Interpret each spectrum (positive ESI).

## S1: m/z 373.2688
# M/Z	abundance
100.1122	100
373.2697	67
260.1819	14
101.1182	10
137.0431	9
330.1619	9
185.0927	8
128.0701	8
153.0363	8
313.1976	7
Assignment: Tentative formulas, best first: C19H37N2O5+ (score 0.13, explains 42%). Fragments with one fitting formula: 100.1122 C6H14N+. RT 2.9 min.

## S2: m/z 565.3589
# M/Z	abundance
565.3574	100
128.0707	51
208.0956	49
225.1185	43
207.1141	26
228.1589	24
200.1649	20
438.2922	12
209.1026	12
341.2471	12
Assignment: Fragments with one fitting formula: 128.0707 C6H10NO2+. RT 3.0 min.

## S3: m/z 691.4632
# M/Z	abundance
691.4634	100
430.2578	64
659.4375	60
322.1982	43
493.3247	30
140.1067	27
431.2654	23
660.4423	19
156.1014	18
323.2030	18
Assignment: Precursor loses CH4O to 659.4375. Fragments with one fitting formula: 140.1067 C8H14NO+. RT 3.0 min.

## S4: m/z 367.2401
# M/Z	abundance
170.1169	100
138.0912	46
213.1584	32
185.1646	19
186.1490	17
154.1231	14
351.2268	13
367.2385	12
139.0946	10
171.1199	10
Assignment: Tentative formulas, best first: C20H35N2O2S+ (score 0.15, explains 59%). Fragments with one fitting formula: 138.0912 C8H12NO+. RT 3.1 min.

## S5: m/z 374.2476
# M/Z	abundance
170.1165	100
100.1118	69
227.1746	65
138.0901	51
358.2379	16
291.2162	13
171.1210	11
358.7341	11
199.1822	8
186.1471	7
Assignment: Fragments with one fitting formula: 100.1118 C6H14N+. RT 3.1 min.

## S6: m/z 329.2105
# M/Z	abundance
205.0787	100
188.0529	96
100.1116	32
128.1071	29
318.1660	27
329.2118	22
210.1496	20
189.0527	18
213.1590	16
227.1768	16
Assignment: Fragments with one fitting formula: 128.1071 C7H14NO+, 100.1116 C6H14N+. RT 3.1 min.

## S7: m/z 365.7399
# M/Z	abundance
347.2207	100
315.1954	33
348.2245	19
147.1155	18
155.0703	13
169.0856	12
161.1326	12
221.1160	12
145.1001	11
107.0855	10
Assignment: Fragments with one fitting formula: 161.1326 C12H17+, 155.0703 C8H11O3+, 145.1001 C11H13+, 107.0855 C8H11+. RT 3.3 min.

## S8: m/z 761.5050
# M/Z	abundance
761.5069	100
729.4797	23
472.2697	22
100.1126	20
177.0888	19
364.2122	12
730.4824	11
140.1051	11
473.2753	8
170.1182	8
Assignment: Precursor loses CH4O to 729.4797. Fragments with one fitting formula: 100.1126 C6H14N+. RT 3.4 min.

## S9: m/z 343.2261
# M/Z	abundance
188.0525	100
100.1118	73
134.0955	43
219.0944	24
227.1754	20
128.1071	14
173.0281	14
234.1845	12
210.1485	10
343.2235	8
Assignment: Fragments with one fitting formula: 134.0955 C9H12N+, 128.1071 C7H14NO+, 100.1118 C6H14N+. RT 3.4 min.

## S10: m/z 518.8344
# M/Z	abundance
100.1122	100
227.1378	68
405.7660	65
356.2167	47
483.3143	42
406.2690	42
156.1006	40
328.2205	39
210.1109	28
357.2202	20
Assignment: Fragments with one fitting formula: 100.1122 C6H14N+. RT 3.5 min.

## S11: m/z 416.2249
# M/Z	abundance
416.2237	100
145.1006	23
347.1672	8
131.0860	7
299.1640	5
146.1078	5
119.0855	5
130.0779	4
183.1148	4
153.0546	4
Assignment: Tentatively CC(=O)OC1CCC2(C)C(=CCC3C2CCC2(C)C3CC(N=C=S)C2C(C)=O)C1 (C24H33NO3S, [M+H]+). RT 3.7 min.
Peaks:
  416.2237 C24H34NO3S+ (precursor)
  347.1672 C20H27O3S+
  299.1640 C19H23O3+
  153.0546 C8H9O3+
  146.1078 C11H14+•
  145.1006 C11H13+
  131.0860 C10H11+
  130.0779 C10H10+•
  119.0855 C9H11+
Chance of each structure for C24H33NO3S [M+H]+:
  CC(=O)OC1CCC2(C)C(=CCC3C2CCC2(C)C3CC(N=C=S)C2C(C)=O)C1 0.51
  not listed 0.49

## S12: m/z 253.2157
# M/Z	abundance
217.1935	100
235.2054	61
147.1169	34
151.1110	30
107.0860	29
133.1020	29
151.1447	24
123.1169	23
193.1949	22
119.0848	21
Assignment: Ion formula probably C16H29O2+. This spectrum alone may not be enough to confirm it. RT 5.0 min.
Peaks:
  235.2054 C16H27O+
  217.1935 C16H25+
  193.1949 C14H25+
  151.1110 C10H15O+
  123.1169 C9H15+
  119.0848 C9H11+
  107.0860 C8H11+

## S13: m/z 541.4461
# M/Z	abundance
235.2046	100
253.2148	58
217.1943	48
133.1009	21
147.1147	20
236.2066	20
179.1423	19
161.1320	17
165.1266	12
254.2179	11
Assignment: Ion formula probably C32H61O6+. RT 5.0 min.
Peaks:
  253.2148 C16H29O2+
  235.2046 C16H27O+
  217.1943 C16H25+
  179.1423 C12H19O+
  165.1266 C11H17O+
  161.1320 C12H17+
  133.1009 C10H13+

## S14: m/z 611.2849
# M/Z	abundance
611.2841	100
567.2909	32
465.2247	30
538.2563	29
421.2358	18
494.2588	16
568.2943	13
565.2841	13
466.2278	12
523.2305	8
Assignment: Ion C35H39N4O6+, likely [M+H]+ of C35H38N4O6; structure open. Class: Tetrapyrroles and derivatives. RT 5.5 min.
Peaks:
  611.2841 C35H39N4O6+ (precursor)
  538.2563 C34H36NO5+
  523.2305 C31H31N4O4+

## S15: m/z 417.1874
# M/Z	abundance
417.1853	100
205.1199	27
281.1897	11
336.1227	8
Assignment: Ion formula probably C21H30NaO7+. RT 5.6 min.
Peaks:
  417.1853 C21H30NaO7+ (precursor)
  281.1897 C20H25O+
  205.1199 C11H18NaO2+

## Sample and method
Sample origin: Alcyonacea (coral)
Acquired on: maXis 4G
Preparation in this study: Extracts analysed on a maXis 4G Q-TOF mass spectrometer.
This injection: method: maXis 4G, LC-MS/MS; material: coral extract
Project: SIO coral
